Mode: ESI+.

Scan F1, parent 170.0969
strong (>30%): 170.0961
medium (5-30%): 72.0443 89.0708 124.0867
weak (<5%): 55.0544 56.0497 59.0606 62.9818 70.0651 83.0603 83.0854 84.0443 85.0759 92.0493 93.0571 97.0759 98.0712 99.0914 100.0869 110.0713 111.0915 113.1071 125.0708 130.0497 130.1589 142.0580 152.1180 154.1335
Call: Precursor loses C6H6 to 92.0493. Best ion formula, uncertain: C12H12N+. RT 11.1 min.

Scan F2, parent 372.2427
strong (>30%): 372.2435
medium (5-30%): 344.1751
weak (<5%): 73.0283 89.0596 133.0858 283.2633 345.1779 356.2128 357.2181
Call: Best ion formula, uncertain: C25H30N3+. RT 11.0 min.

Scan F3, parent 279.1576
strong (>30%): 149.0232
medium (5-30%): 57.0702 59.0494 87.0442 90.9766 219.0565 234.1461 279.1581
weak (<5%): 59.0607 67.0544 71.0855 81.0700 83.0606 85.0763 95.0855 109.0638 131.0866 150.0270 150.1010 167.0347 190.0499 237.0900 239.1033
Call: C16H23O4+; most likely C16H22O4 as [M+H]+. No structure assigned. Likely class: Benzene and substituted derivatives. RT 10.9 min.
Chance of each structure for C16H22O4 [M+H]+: Dibutyl phthalate, CCCCOC(=O)c1ccccc1C(=O)OCCCC (0.20); MEHP, CCCCC(CC)COC(=O)c1ccccc1C(=O)O (0.11); Diisobutyl phthalate, CC(C)COC(=O)c1ccccc1C(=O)OCC(C)C (0.10); Octyl hydrogen phthalate, CCCCCCCCOC(=O)c1ccccc1C(=O)O (0.04); something else (0.55)

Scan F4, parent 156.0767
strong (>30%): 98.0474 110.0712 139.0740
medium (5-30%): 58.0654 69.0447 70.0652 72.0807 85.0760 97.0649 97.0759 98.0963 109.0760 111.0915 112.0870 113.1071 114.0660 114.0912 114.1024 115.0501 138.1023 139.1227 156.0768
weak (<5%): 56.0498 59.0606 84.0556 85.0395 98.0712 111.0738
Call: Precursor loses CO2 to 112.0870, CH2O2 to 110.0712. [M+H]+ of C6H9N3O2, probably histidine, NC(Cc1c[nH]cn1)C(=O)O. RT 11.1 min.
Chance of each structure for C6H9N3O2 [M+H]+: histidine, NC(Cc1c[nH]cn1)C(=O)O (0.76); something else (0.24)

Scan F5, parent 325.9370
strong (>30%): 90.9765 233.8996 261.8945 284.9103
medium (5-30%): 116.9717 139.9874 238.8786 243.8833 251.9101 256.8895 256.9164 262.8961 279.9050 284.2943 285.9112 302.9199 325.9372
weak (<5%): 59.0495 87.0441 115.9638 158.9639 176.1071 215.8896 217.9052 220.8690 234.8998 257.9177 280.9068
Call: Likely inorganic or metal-containing ion. RT 11.0 min.

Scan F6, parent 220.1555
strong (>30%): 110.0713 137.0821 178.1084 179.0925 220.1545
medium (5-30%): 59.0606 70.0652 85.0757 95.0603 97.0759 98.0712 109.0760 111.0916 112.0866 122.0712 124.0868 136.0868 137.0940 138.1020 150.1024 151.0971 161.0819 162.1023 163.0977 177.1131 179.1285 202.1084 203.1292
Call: Precursor loses NH3 to 203.1292, C3H6 to 178.1084, C3H9N to 161.0819. Best ion formula, uncertain: C11H18N5+. RT 11.0 min.

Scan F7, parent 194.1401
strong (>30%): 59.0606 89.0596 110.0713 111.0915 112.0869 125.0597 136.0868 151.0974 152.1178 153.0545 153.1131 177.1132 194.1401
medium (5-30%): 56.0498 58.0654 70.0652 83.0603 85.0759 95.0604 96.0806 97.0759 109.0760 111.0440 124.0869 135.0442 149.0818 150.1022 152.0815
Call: Precursor loses NH3 to 177.1132, C2H7N to 149.0818. Best ion formula, uncertain: C9H16N5+. RT 10.9 min.

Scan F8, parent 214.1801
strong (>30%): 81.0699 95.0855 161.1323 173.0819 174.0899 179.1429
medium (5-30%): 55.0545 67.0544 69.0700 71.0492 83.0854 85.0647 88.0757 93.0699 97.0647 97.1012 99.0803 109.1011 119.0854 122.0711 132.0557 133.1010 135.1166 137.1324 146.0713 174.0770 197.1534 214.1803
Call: Precursor loses NH3 to 197.1534, H2O + NH3 to 179.1429. C12H24NO2+; most likely C12H20O2 as [M+NH4]+. No structure assigned. RT 10.9 min.

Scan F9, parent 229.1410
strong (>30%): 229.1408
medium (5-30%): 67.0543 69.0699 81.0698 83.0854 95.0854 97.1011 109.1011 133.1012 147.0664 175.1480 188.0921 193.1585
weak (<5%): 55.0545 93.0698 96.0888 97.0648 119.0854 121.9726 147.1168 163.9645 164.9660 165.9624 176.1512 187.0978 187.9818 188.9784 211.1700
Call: Formula: undetermined. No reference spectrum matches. RT 11.1 min.

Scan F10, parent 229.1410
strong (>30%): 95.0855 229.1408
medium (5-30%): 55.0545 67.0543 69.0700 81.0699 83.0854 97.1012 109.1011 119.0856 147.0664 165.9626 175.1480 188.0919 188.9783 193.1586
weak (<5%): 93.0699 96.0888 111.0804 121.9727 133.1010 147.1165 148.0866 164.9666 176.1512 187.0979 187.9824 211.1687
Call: Low-mass fragments fit 148.0866 C8H10N3+. Formula: undetermined. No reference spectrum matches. RT 10.9 min.

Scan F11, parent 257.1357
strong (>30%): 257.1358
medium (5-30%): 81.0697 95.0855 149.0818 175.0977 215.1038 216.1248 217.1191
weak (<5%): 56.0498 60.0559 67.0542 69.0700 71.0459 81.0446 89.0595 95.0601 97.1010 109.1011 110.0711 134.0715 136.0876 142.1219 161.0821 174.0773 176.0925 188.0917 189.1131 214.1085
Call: Low-mass fragments fit 149.0818 C7H9N4+, 110.0711 C5H8N3+, 95.0855 C7H11+, 95.0601 C5H7N2+, 89.0595 C4H9O2+, 81.0697 C6H9+, 69.0700 C5H9+, 67.0542 C5H7+. Formula: undetermined. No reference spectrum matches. RT 10.9 min.

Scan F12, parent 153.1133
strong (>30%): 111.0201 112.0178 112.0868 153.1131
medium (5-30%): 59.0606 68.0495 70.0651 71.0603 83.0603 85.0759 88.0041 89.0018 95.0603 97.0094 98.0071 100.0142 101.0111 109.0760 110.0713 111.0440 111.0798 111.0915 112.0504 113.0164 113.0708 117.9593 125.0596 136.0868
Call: Precursor loses NH3 to 136.0868. The ion is C7H13N4+. RT 11.0 min.

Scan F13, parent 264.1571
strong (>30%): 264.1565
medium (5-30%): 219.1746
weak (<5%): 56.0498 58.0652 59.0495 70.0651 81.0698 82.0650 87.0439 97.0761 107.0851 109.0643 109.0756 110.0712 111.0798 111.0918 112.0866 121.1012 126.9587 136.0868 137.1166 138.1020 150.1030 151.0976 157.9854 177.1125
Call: Low-mass fragments fit 121.1012 C9H13+, 112.0866 C5H10N3+, 111.0918 C6H11N2+, 107.0851 C8H11+, 97.0761 C5H9N2+, 87.0439 C4H7O2+, 81.0698 C6H9+, 59.0495 C3H7O+. Formula: undetermined. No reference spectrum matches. RT 11.0 min.

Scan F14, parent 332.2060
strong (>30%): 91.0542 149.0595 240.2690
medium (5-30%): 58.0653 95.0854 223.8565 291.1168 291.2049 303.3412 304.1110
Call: Best ion formula, uncertain: C16H30NO6+. The call may need more than this one scan. RT 11.0 min.

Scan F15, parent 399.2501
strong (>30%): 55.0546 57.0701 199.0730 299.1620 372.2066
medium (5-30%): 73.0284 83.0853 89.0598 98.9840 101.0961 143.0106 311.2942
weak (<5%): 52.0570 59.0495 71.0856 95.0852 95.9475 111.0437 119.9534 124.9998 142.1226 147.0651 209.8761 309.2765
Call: Best structure, with high confidence: Tri(butoxyethyl)phosphate, CCCCOCCOP(=O)(OCCOCCCC)OCCOCCCC (C18H39O7P, [M+H]+). Likely class: Organic phosphoric acids and derivatives. RT 11.1 min.
Chance of each structure for C18H39O7P [M+H]+: Tri(butoxyethyl)phosphate, CCCCOCCOP(=O)(OCCOCCCC)OCCOCCCC (0.94); something else (0.06)

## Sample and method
MS platform: Q Exactive
Method: C18 positive ESI Q Exactive Plus
Run type: blank
Dataset: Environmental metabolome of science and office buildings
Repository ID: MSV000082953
